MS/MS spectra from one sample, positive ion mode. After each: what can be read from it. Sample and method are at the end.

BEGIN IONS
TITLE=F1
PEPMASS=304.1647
288.143 3
287.139 7 C16H19N2O3+ loss of NH3
210.149 3
205.094 3
189.074 2
188.070 14 C11H10NO2+ loss of C5H12N2O
187.087 2
170.059 29 C11H8NO+ loss of C5H14N2O2
160.094 12
159.091 100 C10H11N2+ loss of C6H11NO3
146.060 7 C9H8NO+ loss of C7H14N2O2
145.082 3
144.080 35 C10H10N+ loss of C6H12N2O3
143.068 3
142.065 10 C10H8N+ loss of C6H14N2O3
133.085 6
132.080 39 C9H10N+ loss of C7H12N2O3
130.065 16 C9H8N+ loss of C7H14N2O3
125.095 2
116.069 3
98.059 3
85.029 2
END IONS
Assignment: [M+H]+ of C16H21N3O3; probably tryptophylvaline, CC(C)C(NC(=O)C(N)Cc1c[nH]c2ccccc12)C(=O)O or a near isomer. Likely class: Carboxylic acids and derivatives. Confidence 0.72. Retention 2.7 min.
Possible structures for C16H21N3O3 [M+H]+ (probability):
- tryptophylvaline, CC(C)C(NC(=O)C(N)Cc1c[nH]c2ccccc12)C(=O)O, p=0.72
- not listed, p=0.28

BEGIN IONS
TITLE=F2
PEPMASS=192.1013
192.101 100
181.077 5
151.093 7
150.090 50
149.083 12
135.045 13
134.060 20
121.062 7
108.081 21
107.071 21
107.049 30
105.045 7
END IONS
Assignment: The ion is C11H14NO2+. A better scan would help confirm this. Retention 2.8 min.

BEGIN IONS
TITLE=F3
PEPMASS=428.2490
295.117 10 C15H19O6+ loss of C4H15N5
285.192 10 C13H25N4O3+ loss of C6H9NO3
267.181 5
225.120 5
215.122 6
214.119 16 C9H16N3O3+
213.122 53
173.092 8 C7H13N2O3+
171.113 5 C8H15N2O2+
157.097 21 C7H13N2O2+
155.081 6 C7H11N2O2+
151.079 9
150.077 100 C6H8N5+
136.071 7 C3H10N3O3+
129.101 24
128.072 6
126.022 8
120.080 7 C8H10N+
116.070 28 C5H10NO2+
86.098 9
72.081 7 C4H10N+
70.066 15
END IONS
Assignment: Tentatively CC(C)C(NC(=O)CN)C(=O)NCC(=O)NC(C(=O)N1CCCC1C(=O)O)C(C)C or a related isomer (C19H33N5O6, [M+H]+). Confidence 0.55. Retention 2.8 min.
Possible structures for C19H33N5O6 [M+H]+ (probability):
- CC(C)C(NC(=O)CN)C(=O)NCC(=O)NC(C(=O)N1CCCC1C(=O)O)C(C)C, p=0.55
- not listed, p=0.45

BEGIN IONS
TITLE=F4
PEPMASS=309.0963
178.058 12
177.054 100 C10H9O3+ loss of C5H8O4
149.060 11 C9H9O2+ loss of C6H8O5
146.031 8
145.028 73 C9H5O2+ loss of C6H12O5
120.081 3
117.033 15 C8H5O+ loss of C7H12O6
110.073 2
89.039 4
88.039 3
86.097 3
END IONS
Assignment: Ion C15H17O7+, likely [M+H]+ of C15H16O7; structure open. Likely class: Cinnamic acids and derivatives. Confidence 0.89. Retention 3.0 min.

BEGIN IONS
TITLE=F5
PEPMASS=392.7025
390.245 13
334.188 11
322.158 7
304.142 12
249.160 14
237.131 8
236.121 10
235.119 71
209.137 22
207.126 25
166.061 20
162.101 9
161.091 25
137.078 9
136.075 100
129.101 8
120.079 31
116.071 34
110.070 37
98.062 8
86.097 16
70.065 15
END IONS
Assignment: Low-mass fragments fit 161.091 C6H13N2O3+, 86.097 C5H12N+, 70.065 C4H8N+. Formula: undetermined. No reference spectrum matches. Retention 3.2 min.

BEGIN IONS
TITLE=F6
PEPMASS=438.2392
300.153 9
292.202 41 C16H26N3O2+ loss of C9H6O2
275.177 29
230.157 8
229.154 63 C11H21N2O3+
221.127 11
211.146 11
205.106 15
204.100 85
187.070 10 C7H11N2O4+
185.163 10
184.157 8
183.149 21 C10H19N2O+
147.042 100 C7H5N3O+•
136.077 15
123.080 8 C8H11O+
120.080 23 C8H10N+
110.069 13
86.097 20
84.082 16
72.080 10 C4H10N+
70.066 18 C4H8N+
END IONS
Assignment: Likely Dicoumaroyl Spermidine, O=C(C=Cc1ccc(O)cc1)NCCCCNCCCNC(=O)C=Cc1ccc(O)cc1 (C25H31N3O4, [M+H]+). Confidence 0.78. Retention 3.4 min.
Possible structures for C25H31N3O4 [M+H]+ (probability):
- Dicoumaroyl Spermidine, O=C(C=Cc1ccc(O)cc1)NCCCCNCCCNC(=O)C=Cc1ccc(O)cc1, p=0.78
- not listed, p=0.22

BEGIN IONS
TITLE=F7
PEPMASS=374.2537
374.254 100 C19H36NO6+ precursor
372.236 8
341.107 7
295.104 7
293.042 33
226.131 7
213.156 6
183.137 28 C11H19O2+ loss of C8H17NO4
171.136 33
159.092 17
153.127 53 C10H17O+
149.133 12 C11H17+
144.102 15 C7H14NO2+
135.117 64 C10H15+
127.110 35
126.020 7
120.079 13
110.102 8
109.100 59 C8H13+
107.084 16
93.069 14 C7H9+
85.026 18
END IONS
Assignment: Ion C19H36NO6+, likely [M+H]+ of C19H35NO6; structure open. A better scan would help confirm this. Confidence 0.75. Retention 3.9 min.

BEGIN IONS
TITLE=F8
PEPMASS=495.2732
495.273 94 C22H43N2O8S+ precursor
371.260 35
370.258 100 C20H36NO5+ loss of C2H7NO3S
369.275 19 C20H37N2O4+ loss of C2H6O4S
334.166 15 C15H28NO5S+ loss of C7H15NO3
316.159 14
311.181 6 C12H27N2O7+ loss of C10H16OS
288.159 10
283.194 10 C19H25NO+•
245.176 15 C16H23NO+•
227.169 9
209.157 10
199.169 11 C12H23O2+
181.157 25 C12H21O+
164.151 11
163.149 17
162.112 18 C7H16NO3+
144.102 15 C7H14NO2+
126.022 41 C2H8NO3S+
97.102 7 C7H13+
86.097 8
85.028 24 C4H5O2+
END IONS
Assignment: Ion C22H43N2O8S+, likely [M+H]+ of C22H42N2O8S; structure open. Confidence 0.85. Retention 3.9 min.
Possible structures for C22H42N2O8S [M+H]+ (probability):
- C[N+](C)(C)CC(CC(=O)[O-])OC(=O)CCCCCCCCCCCC(=O)NCCS(=O)(=O)O (in silico), p=0.21
- not listed, p=0.79

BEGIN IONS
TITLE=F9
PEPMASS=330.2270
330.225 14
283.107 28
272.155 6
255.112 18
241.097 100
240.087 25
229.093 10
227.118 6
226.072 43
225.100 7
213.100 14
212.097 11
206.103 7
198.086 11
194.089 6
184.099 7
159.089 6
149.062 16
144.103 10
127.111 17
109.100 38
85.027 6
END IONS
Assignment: The ion is C17H32NO5+. A better scan would help confirm this. Some main peaks are unassigned, so the spectrum may be mixed. Retention 3.9 min.

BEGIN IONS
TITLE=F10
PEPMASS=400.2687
400.267 100 C21H38NO6+ precursor
398.252 23
325.200 8 C18H29O5+ loss of C3H9NO
221.154 8 C14H21O2+ loss of C7H17NO4
197.152 17 C12H21O2+
185.133 8 C14H17+
163.146 17
162.136 22
161.132 86 C12H17+
145.102 7
144.103 26
133.100 17 C10H13+
126.022 9
121.101 27 C9H13+
119.086 14 C9H11+
115.957 8
107.085 8 C8H11+
105.071 14
95.086 14 C7H11+
93.069 12 C7H9+
85.029 27
81.069 9 C6H9+
END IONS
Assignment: Ion formula probably C21H38NO6+. Confidence 0.75. Retention 4.0 min.

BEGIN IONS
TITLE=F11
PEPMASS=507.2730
507.274 92 C23H43N2O8S+ precursor
448.198 6 C20H34NO8S+ loss of C3H9N
383.264 25
382.259 100 C21H36NO5+ loss of C2H7NO3S
381.275 12 C21H37N2O4+ loss of C2H6O4S
346.166 7 C16H28NO5S+ loss of C7H15NO3
221.152 53 C14H21O2+
213.123 12 C10H17N2O3+
203.144 21
201.126 9
185.131 14 C14H17+
175.148 13 C13H19+
161.131 7 C12H17+
144.100 14
137.096 9 C9H13O+
133.101 5 C10H13+
126.022 42 C2H8NO3S+
119.085 16 C9H11+
109.102 6 C8H13+
105.072 5
95.084 6 C7H11+
85.029 16 C4H5O2+
END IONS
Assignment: Ion formula probably C23H43N2O8S+. Confidence 0.51. Retention 4.1 min.

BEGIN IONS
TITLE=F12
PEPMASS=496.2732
463.268 16
462.267 100
338.255 12
337.253 75 C24H33O+ loss of C2H9NO5S
335.238 12
319.241 31 C24H31+ loss of C2H11NO6S
241.194 8 C18H25+
227.177 9
227.143 37 C16H19O+
225.163 7 C17H21+
213.163 18 C16H21+
211.149 11 C16H19+
209.131 20 C16H17+
208.064 22 C7H14NO4S+
199.147 20 C15H19+
185.132 11 C14H17+
184.072 9
183.115 8
159.116 19 C12H15+
157.101 10 C12H13+
145.100 7 C11H13+
126.021 51 C2H8NO3S+
END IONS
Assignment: Ion formula probably C26H42NO6S+. Confidence 0.77. Retention 4.1 min.

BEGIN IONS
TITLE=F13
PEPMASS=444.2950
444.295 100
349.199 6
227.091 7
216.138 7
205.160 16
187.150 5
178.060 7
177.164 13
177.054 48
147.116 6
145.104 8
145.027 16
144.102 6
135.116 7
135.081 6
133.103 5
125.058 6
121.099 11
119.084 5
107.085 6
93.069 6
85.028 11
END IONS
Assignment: Low-mass fragments fit 147.116 C11H15+, 144.102 C7H14NO2+, 135.116 C10H15+, 135.081 C9H11O+, 107.085 C8H11+, 93.069 C7H9+, 85.028 C4H5O2+. Formula: undetermined. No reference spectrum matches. Retention 4.1 min.

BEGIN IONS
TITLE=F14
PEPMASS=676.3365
514.282 8 C26H44NO7S+ loss of C6H10O5
497.274 3
496.272 11 C26H42NO6S+ loss of C6H12O6
480.263 9
479.265 31
478.262 100
462.254 5
461.254 21
460.251 67 C22H38NO9+
378.173 7
354.250 3
353.247 16 C24H33O2+
352.157 5
337.245 3
336.240 21
335.237 79 C24H31O+
317.226 11 C24H29+
253.158 11 C18H21O+
235.148 4
227.142 10 C16H19O+
208.063 12 C7H14NO4S+
126.022 9 C2H8NO3S+
END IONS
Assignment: Ion C32H54NO12S+, likely [M+H]+ of C32H53NO12S; structure open. Likely class: Steroids and steroid derivatives. Confidence 0.83. Retention 4.2 min.

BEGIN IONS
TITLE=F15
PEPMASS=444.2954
444.294 100 C23H42NO7+ precursor
426.283 14 C23H40NO6+ loss of H2O
367.212 11 C20H31O6+ loss of C3H11NO
349.199 5 C20H29O5+ loss of C3H13NO2
265.180 5 C16H25O3+ loss of C7H17NO4
254.108 7
253.105 31
247.170 7
241.106 6 C12H17O5+
224.176 6
223.170 33 C14H23O2+
219.173 7 C15H23O+
205.156 8
155.106 18 C9H15O2+
151.075 10 C9H11O2+
144.100 13
127.110 6
123.079 8
121.101 6 C9H13+
109.065 8 C7H9O+
99.080 16 C6H11O+
95.086 5 C7H11+
END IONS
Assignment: Ion formula probably C23H42NO7+. Confidence 0.59. Retention 4.2 min.

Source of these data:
Organism: Acinonyx jubatus
MS platform: maXis
Study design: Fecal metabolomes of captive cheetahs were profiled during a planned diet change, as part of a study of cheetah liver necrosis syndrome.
Extract: 50% methanol
Material: feces
Treatment: beef-only diet
Method: C18 UHPLC, maXis Q-TOF, positive mode
Project: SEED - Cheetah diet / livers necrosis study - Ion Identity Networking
